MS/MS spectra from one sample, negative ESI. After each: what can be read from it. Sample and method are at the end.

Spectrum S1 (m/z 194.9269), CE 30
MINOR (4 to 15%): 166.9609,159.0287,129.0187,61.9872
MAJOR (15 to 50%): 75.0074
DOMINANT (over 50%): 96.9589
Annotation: Likely inorganic or metal-containing ion. This scan alone may not settle the call. (p = 0.78). It comes off at 10.0 min.

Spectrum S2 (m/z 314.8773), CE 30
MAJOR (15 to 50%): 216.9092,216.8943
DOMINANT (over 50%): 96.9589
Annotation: Likely inorganic or metal-containing ion. (p = 0.80). It comes off at 9.9 min.

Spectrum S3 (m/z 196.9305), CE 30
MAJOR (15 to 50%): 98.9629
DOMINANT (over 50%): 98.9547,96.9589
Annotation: Likely inorganic or metal-containing ion. (p = 0.80) The spectrum may be mixed. It comes off at 9.9 min.

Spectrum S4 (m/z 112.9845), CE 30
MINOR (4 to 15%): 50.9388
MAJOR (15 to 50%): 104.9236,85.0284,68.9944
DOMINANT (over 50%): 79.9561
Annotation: No confident formula. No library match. The spectrum may be mixed. It comes off at 9.9 min.

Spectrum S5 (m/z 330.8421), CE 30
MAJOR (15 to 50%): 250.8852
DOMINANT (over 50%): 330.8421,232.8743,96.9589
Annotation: Likely inorganic or metal-containing ion. (p = 0.80). It comes off at 9.9 min.

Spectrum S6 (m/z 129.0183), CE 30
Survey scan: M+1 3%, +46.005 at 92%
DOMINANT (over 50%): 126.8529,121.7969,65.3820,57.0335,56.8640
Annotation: Best ion formula, uncertain: C5H5O4-. This scan alone may not settle the call. Much of the strong signal is not assigned to this ion. It comes off at 9.8 min.

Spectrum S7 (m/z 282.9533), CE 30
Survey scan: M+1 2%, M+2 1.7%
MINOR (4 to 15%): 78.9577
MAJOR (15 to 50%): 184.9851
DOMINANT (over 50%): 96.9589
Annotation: Likely inorganic or metal-containing ion. (p = 0.80). It comes off at 10.0 min.

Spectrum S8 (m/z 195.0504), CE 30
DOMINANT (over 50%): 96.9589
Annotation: Composition C6H11O7-; not identified further. This scan alone may not settle the call. Much of the strong signal is not assigned to this ion. The spectrum may be mixed. It comes off at 10.0 min.

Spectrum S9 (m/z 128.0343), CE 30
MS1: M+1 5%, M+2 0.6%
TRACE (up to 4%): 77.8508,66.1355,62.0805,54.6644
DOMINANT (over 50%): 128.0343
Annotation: Best ion formula, uncertain: C5H6NO3-. This scan alone may not settle the call. It comes off at 9.7 min.

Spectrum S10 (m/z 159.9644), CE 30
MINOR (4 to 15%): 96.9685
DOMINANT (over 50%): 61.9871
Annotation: Mass differences fit H3PO4 to 61.9871. Likely salt cluster ion: H3NO7P-. This scan alone may not settle the call. (p = 0.95). It comes off at 9.8 min.

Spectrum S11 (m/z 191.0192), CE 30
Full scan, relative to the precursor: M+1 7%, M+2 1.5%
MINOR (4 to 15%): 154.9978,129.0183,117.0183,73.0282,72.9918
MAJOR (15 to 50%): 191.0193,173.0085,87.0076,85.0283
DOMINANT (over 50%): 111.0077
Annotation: Mass differences fit C2H2O3 to 117.0183. [M-H]- of C6H8O7; probably Citric acid, O=C(O)CC(O)(CC(=O)O)C(=O)O or a near isomer. (p = 0.81). It comes off at 9.7 min.
Possible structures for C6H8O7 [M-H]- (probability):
- 46% Citric acid, O=C(O)CC(O)(CC(=O)O)C(=O)O
- 54% none of these

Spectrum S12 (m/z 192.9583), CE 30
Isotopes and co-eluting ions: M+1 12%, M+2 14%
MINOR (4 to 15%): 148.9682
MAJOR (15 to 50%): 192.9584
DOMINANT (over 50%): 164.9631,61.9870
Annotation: Likely inorganic or metal-containing ion. This scan alone may not settle the call. (p = 0.78). It comes off at 10.0 min.

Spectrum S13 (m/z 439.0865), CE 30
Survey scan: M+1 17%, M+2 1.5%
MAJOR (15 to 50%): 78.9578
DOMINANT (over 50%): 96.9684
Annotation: Best ion formula, uncertain: C12H24O15P-. (p = 0.67). It comes off at 9.7 min.

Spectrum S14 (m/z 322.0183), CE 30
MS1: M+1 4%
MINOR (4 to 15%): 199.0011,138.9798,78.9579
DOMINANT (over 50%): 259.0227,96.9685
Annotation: No confident formula. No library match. It comes off at 9.7 min.

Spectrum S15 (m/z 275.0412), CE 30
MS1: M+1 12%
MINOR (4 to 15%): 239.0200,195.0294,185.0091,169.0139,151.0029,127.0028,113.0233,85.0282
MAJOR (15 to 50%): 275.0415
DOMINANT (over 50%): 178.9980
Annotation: Best ion formula, uncertain: C10H11O9-. (p = 0.66). It comes off at 9.7 min.

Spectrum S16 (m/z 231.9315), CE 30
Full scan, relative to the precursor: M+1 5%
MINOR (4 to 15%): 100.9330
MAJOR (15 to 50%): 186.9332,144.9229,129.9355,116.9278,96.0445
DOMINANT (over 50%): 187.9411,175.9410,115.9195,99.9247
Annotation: Likely inorganic or metal-containing ion. (p = 0.80). It comes off at 9.7 min.

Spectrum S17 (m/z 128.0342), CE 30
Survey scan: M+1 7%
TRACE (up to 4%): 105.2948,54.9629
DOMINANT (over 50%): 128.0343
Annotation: Best ion formula, uncertain: C5H6NO3-. This scan alone may not settle the call. It comes off at 9.7 min.

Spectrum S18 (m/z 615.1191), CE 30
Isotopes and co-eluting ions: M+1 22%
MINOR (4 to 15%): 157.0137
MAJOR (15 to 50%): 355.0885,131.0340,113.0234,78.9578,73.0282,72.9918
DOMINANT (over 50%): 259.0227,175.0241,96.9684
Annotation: Low-mass fragments fit 113.0234 C5H5O3-, 73.0282 C3H5O2-, 72.9918 C2HO3-. Possible markers: 113.0234 (hexuronic acid or hexose fragment). Formula candidates: C19H28N4O17P- (score 0.14, explains 100%). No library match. It comes off at 9.7 min.

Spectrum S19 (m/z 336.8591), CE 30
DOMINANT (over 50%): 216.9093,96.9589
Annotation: Likely inorganic or metal-containing ion. This scan alone may not settle the call. (p = 0.78). It comes off at 9.9 min.

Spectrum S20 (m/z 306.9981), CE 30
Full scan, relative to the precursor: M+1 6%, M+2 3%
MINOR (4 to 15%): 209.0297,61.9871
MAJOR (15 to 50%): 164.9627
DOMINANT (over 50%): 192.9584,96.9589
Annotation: Likely inorganic or metal-containing ion. (p = 0.80). It comes off at 10.0 min.

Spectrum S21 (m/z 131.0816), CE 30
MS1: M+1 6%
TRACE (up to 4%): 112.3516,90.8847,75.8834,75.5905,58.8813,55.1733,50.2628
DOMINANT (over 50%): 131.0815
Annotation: Composition C5H11N2O2-; not identified further. This scan alone may not settle the call. It comes off at 9.6 min.

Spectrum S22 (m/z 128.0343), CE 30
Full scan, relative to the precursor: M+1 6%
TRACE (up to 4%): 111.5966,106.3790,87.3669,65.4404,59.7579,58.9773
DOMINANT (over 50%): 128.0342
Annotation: Composition C5H6NO3-; not identified further. This scan alone may not settle the call. It comes off at 9.8 min.

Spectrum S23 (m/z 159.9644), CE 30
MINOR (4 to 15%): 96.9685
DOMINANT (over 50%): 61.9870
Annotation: Mass differences fit H3PO4 to 61.9870. Likely salt cluster ion: H3NO7P-. This scan alone may not settle the call. (p = 0.95). It comes off at 9.6 min.

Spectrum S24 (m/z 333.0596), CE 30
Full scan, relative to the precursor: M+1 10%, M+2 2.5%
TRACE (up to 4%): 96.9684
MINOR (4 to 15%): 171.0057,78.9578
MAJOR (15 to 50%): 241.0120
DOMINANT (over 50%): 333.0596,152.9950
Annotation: Mass differences fit C6H10O5 to 171.0057, C6H12O6 to 152.9950. Formula candidates: C10H14N4O7P- (score 0.47, explains 96%). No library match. It comes off at 9.7 min.

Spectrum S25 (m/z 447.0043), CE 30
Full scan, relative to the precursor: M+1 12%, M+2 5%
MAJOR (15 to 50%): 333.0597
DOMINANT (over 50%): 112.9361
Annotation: Likely inorganic or metal-containing ion. (p = 0.80). It comes off at 9.8 min.

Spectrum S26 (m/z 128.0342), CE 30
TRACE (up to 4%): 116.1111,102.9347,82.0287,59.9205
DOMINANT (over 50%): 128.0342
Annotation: Mass differences fit CH2O2 to 82.0287. Composition C5H6NO3-; not identified further. This scan alone may not settle the call. It comes off at 9.9 min.

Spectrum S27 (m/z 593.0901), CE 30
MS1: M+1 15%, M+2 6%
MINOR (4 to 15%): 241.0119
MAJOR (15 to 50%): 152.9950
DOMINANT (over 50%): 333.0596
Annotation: Formula candidates: C22H26O17P- (score 0.46, explains 100%); C29H22O12P- (score 0.19, explains 100%). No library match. It comes off at 9.7 min.

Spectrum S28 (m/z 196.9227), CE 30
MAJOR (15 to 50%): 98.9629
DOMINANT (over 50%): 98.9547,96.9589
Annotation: Likely inorganic or metal-containing ion. (p = 0.80). It comes off at 9.9 min.

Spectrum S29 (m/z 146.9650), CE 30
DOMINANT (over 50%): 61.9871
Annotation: Likely inorganic or metal-containing ion. This scan alone may not settle the call. (p = 0.74). It comes off at 10.0 min.

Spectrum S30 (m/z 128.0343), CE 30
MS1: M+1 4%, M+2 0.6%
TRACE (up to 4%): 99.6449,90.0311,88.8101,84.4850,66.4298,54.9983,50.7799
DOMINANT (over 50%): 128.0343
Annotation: Best ion formula, uncertain: C5H6NO3-. This scan alone may not settle the call. It comes off at 9.6 min.

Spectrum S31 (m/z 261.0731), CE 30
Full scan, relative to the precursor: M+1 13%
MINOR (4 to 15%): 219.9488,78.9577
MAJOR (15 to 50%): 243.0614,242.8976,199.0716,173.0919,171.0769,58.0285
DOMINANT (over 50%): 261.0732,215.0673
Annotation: Mass differences fit H2O to 243.0614. Low-mass fragments fit 58.0285 C2H4NO-. Formula candidates: C7H18O8P- (score 0.14, explains 56%). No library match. It comes off at 9.8 min.

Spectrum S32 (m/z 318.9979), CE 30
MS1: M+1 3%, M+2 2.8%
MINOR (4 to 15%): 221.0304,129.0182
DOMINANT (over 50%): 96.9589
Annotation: Ion C7H11O12S-, likely [M-H]- of C7H12O12S; structure open. (p = 0.81). It comes off at 10.0 min.
Possible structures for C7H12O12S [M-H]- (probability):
- 9% O=C(O)C(O)C(O)C(O)C(OS(=O)(=O)O)C(O)C(=O)O (in silico)
- 6% O=C(O)C(O)C(O)C(OS(=O)(=O)O)C(O)C(O)C(=O)O (in silico)
- 85% none of these

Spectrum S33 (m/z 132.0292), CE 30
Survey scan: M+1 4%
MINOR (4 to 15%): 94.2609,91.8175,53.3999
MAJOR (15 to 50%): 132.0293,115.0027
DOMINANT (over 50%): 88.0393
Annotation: Mass differences fit NH3 to 115.0027, CO2 to 88.0393. Aspartic acid, NC(CC(=O)O)C(=O)O; C4H7NO4, [M-H]-. No standard was run. (p = 0.96). It comes off at 9.9 min.
Possible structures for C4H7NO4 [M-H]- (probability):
- 96% Aspartic acid, NC(CC(=O)O)C(=O)O
- 4% none of these

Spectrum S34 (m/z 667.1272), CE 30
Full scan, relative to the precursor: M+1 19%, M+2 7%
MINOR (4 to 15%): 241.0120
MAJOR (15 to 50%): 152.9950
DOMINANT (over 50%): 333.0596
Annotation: Best ion formula, uncertain: C18H37O22P2-. (p = 0.52). It comes off at 9.8 min.

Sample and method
Species: Arabidopsis thaliana
Mass spectrometer: Thermo Q Exactive HF hybrid Orbitrap
Method: HILIC amide, negative mode
Material: plant tissue
Project: Arabidopsis Nit1 knockout metabolomics
